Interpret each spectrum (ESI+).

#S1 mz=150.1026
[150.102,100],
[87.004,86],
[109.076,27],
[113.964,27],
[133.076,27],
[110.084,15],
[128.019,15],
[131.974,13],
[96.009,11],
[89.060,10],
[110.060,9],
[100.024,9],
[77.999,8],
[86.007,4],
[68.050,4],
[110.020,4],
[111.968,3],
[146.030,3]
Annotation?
Losses from the precursor: NH3 to 133.076. Ion formula C8H12N3+; adduct and structure open. A better scan would help confirm this. Observed at 5.3 min.

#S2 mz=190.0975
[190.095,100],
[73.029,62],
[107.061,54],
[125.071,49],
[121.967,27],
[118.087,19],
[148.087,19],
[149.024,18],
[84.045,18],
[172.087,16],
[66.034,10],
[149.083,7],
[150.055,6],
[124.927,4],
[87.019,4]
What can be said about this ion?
Losses from the precursor: H2O to 172.087, C2H2O to 148.087. Small ions: 107.061 C6H7N2+, 84.045 C4H6NO+, 66.034 C4H4N+. Commonly read as 84.045 (glutamate or glutamine fragment), though other structures fit. No formula scored well. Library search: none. Observed at 5.3 min.

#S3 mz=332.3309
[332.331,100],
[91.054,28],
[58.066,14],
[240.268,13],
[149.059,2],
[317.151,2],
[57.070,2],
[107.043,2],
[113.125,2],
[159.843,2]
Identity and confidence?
[M]+ of C23H42N; probably Benzyl-dimethyl-tetradecylammonium, CCCCCCCCCCCCCC[N+](C)(C)Cc1ccccc1 or a near isomer. Class: Benzene and substituted derivatives. Confidence 0.85. Observed at 5.3 min.
Candidates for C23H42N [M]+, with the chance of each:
- Benzyl-dimethyl-tetradecylammonium, CCCCCCCCCCCCCC[N+](C)(C)Cc1ccccc1 (85%)
- other (15%)

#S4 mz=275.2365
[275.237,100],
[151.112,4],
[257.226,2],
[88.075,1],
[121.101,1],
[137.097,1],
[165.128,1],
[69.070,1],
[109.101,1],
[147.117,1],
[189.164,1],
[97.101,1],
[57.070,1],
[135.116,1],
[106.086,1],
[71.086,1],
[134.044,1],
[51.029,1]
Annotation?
Losses from the precursor: H2O to 257.226. Likely formula C19H30O ([M+H]+, ion C19H31O+). Confidence 0.74. Observed at 5.4 min.
Candidates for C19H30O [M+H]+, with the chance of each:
- CC1(C)CCCC2(C)C1CCC1CC3CC12CCC3=O (36%)
- Androstenol, CC12C=CCC1C1CCC3CC(O)CCC3(C)C1CC2 (12%)
- C=CC1=CCC2C(C)(CCC3C(C)(C)CCCC32C)O1 (5%)
- CC1CCCC2(C)C3CCC4(C)CCOC4C3=CCC12 (in silico) (3%)
- other (44%)

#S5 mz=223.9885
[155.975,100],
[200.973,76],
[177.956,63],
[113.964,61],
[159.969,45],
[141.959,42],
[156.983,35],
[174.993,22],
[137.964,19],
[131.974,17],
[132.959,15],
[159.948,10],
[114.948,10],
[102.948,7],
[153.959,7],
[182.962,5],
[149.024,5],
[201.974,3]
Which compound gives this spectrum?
Likely inorganic or metal-containing ion. Confidence 0.80. Observed at 5.4 min.

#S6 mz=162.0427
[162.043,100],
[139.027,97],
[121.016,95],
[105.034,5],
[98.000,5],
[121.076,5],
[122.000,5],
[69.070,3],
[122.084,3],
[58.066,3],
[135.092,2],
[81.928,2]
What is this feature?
Probably not a sample metabolite as such: calcium adduct ion, CaC2H10N4O2+. Confidence 0.67. Observed at 5.4 min.

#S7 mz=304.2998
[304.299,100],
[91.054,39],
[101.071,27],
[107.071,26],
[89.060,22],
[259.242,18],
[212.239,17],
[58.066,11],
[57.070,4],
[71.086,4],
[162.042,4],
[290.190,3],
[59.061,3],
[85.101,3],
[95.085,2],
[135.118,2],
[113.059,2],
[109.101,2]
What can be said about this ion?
Losses from the precursor: C2H7N to 259.242. Ion formula C21H38N+; adduct and structure open. A better scan would help confirm this. Confidence 0.97. Observed at 5.4 min.

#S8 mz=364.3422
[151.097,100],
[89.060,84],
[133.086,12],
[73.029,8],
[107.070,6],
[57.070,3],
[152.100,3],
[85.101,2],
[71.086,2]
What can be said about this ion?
Tentatively 2-[2-(2-tetradecoxyethoxy)ethoxy]ethanol, CCCCCCCCCCCCCCOCCOCCOCCO or a related isomer (C20H42O4, [M+NH4]+). Class: Organooxygen compounds. Confidence 0.60. Observed at 5.4 min.
Candidates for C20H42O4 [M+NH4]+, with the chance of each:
- 2-[2-(2-tetradecoxyethoxy)ethoxy]ethanol, CCCCCCCCCCCCCCOCCOCCOCCO (60%)
- other (40%)

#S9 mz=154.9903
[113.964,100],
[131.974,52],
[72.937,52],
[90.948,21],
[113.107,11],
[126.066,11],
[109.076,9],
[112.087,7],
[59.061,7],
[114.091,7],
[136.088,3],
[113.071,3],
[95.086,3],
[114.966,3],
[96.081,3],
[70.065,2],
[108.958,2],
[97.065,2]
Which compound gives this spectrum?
Likely inorganic or metal-containing ion. Confidence 0.80. Observed at 5.5 min.

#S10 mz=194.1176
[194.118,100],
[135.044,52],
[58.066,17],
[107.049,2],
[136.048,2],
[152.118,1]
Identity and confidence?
Losses from the precursor: C3H9N to 135.044. Likely formula C11H16NO2 ([M]+, ion C11H16NO2+). Confidence 0.88. Observed at 5.5 min.
Candidates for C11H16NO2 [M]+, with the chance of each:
- (4-carboxyphenyl)methyl-trimethylazanium, C[N+](C)(C)Cc1ccc(C(=O)O)cc1 (57%)
- (3-carboxyphenyl)methyl-trimethylazanium, C[N+](C)(C)Cc1cccc(C(=O)O)c1 (6%)
- other (37%)

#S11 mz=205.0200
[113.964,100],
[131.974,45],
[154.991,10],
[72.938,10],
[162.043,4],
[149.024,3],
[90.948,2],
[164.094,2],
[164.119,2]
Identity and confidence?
Likely inorganic or metal-containing ion. Confidence 0.80. Observed at 5.5 min.

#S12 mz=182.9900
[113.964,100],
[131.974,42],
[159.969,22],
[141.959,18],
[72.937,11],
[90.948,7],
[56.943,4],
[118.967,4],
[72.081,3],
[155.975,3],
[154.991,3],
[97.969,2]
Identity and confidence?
Likely inorganic or metal-containing ion. Confidence 0.80. Observed at 5.5 min.

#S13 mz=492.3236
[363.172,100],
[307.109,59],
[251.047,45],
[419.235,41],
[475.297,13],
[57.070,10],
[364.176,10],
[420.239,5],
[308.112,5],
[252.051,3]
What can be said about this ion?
Losses from the precursor: NH3 to 475.297. [M+NH4]+ of C28H43O4P; best candidate, uncertain: bis(2,4-ditert-butylphenyl) hydrogen phosphate, CC(C)(C)c1ccc(OP(=O)(O)Oc2ccc(C(C)(C)C)cc2C(C)(C)C)c(C(C)(C)C)c1. Confidence 0.64. Observed at 5.5 min.
Candidates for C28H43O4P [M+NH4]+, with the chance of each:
- bis(2,4-ditert-butylphenyl) hydrogen phosphate, CC(C)(C)c1ccc(OP(=O)(O)Oc2ccc(C(C)(C)C)cc2C(C)(C)C)c(C(C)(C)C)c1 (64%)
- bis(2,6-ditert-butylphenyl) hydrogen phosphate, CC(C)(C)c1cccc(C(C)(C)C)c1OP(=O)(O)Oc1c(C(C)(C)C)cccc1C(C)(C)C (4%)
- bis(3,5-ditert-butylphenyl) hydrogen phosphate, CC(C)(C)c1cc(OP(=O)(O)Oc2cc(C(C)(C)C)cc(C(C)(C)C)c2)cc(C(C)(C)C)c1 (3%)
- other (29%)

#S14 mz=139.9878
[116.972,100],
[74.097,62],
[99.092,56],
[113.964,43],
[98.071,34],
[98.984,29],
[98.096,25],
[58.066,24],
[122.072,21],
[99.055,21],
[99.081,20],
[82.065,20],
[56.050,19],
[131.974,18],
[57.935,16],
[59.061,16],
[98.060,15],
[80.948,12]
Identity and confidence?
Likely inorganic or metal-containing ion. A better scan would help confirm this. Confidence 0.77. Observed at 5.5 min.

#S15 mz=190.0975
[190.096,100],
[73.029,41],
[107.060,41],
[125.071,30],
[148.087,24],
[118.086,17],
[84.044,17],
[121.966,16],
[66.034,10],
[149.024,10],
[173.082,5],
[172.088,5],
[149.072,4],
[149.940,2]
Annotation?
Losses from the precursor: H2O to 172.088, C2H2O to 148.087. Likely formula C10H11N3O ([M+H]+, ion C10H12N3O+). Confidence 0.72. Observed at 5.5 min.
Candidates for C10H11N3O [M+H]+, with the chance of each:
- Cc1cc(C)n2c(=O)cc(C)nc2n1 (in silico) (12%)
- other (88%)

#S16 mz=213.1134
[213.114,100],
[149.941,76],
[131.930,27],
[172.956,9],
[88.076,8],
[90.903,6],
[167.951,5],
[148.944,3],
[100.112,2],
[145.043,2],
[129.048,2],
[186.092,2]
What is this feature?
Likely inorganic or metal-containing ion. Confidence 0.80. Observed at 5.6 min.

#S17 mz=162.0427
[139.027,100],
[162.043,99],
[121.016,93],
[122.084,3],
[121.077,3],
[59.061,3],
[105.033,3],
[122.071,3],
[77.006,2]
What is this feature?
Probably not a sample metabolite as such: calcium adduct ion, CaC2H10N4O2+. Confidence 0.67. Observed at 5.6 min.

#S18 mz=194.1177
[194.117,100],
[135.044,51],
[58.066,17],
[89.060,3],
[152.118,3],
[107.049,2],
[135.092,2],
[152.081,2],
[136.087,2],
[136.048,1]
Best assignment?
Losses from the precursor: C3H9N to 135.044. Likely formula C11H16NO2 ([M]+, ion C11H16NO2+). Confidence 0.87. Observed at 5.6 min.
Candidates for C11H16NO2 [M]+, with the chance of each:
- (4-carboxyphenyl)methyl-trimethylazanium, C[N+](C)(C)Cc1ccc(C(=O)O)cc1 (57%)
- (3-carboxyphenyl)methyl-trimethylazanium, C[N+](C)(C)Cc1cccc(C(=O)O)c1 (6%)
- other (37%)

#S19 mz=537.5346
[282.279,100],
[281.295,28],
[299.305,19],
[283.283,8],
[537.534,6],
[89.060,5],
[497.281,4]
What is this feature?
Tentatively N-[2-(hexadecanoylamino)ethyl]hexadecanamide, CCCCCCCCCCCCCCCC(=O)NCCNC(=O)CCCCCCCCCCCCCCC or a related isomer (C34H68N2O2, [M+H]+). Class: Fatty Acyls. Confidence 0.68. Observed at 5.7 min.
Candidates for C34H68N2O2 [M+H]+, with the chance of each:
- N-[2-(hexadecanoylamino)ethyl]hexadecanamide, CCCCCCCCCCCCCCCC(=O)NCCNC(=O)CCCCCCCCCCCCCCC (68%)
- other (32%)

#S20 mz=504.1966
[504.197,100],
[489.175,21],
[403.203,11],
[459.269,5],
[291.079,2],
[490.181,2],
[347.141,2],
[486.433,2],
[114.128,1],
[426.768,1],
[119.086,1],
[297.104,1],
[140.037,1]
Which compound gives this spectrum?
Small ions: 119.086 C9H11+, 114.128 C7H16N+. No formula scored well. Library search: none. Observed at 5.7 min.

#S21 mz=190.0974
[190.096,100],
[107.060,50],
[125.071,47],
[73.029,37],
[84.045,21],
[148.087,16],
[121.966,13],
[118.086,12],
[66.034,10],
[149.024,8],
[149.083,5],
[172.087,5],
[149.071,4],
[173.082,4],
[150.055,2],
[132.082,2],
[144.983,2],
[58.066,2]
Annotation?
Losses from the precursor: C2H2O to 148.087. Small ions: 125.071 C6H9N2O+, 107.060 C6H7N2+, 84.045 C4H6NO+. Commonly read as 84.045 (glutamate or glutamine fragment), though other structures fit. No formula scored well. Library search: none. Observed at 5.7 min.

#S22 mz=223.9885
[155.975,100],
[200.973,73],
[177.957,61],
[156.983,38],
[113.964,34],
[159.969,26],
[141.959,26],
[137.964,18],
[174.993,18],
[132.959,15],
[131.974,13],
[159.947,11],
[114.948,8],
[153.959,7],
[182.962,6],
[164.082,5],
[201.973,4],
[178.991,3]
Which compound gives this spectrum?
Likely inorganic or metal-containing ion. Confidence 0.80. Observed at 5.8 min.

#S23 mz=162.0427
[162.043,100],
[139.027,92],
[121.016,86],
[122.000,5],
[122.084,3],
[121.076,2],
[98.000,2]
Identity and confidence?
Probably not a sample metabolite as such: calcium adduct ion, CaC2H10N4O2+. Confidence 0.67. Observed at 5.8 min.

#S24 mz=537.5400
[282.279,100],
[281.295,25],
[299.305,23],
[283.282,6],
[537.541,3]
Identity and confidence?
[M+H]+ of C34H68N2O2; probably N-[2-(hexadecanoylamino)ethyl]hexadecanamide, CCCCCCCCCCCCCCCC(=O)NCCNC(=O)CCCCCCCCCCCCCCC or a near isomer. Class: Fatty Acyls. Confidence 0.73. Observed at 5.8 min.
Candidates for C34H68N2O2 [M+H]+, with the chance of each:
- N-[2-(hexadecanoylamino)ethyl]hexadecanamide, CCCCCCCCCCCCCCCC(=O)NCCNC(=O)CCCCCCCCCCCCCCC (73%)
- 2-hexyl-N-[2-(2-hexyldecanoylamino)ethyl]decanamide, CCCCCCCCC(CCCCCC)C(=O)NCCNC(=O)C(CCCCCC)CCCCCCCC (4%)
- other (23%)

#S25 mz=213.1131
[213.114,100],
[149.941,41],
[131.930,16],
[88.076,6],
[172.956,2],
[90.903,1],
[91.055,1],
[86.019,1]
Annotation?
Likely inorganic or metal-containing ion. Confidence 0.80. Observed at 5.8 min.

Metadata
Source given for the study: environmental samples
Acquired on: Q Exactive
Preparation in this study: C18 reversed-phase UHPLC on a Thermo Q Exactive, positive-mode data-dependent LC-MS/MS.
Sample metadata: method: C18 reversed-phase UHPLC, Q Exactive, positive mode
Study: EMP 500 Metabolomics
Repository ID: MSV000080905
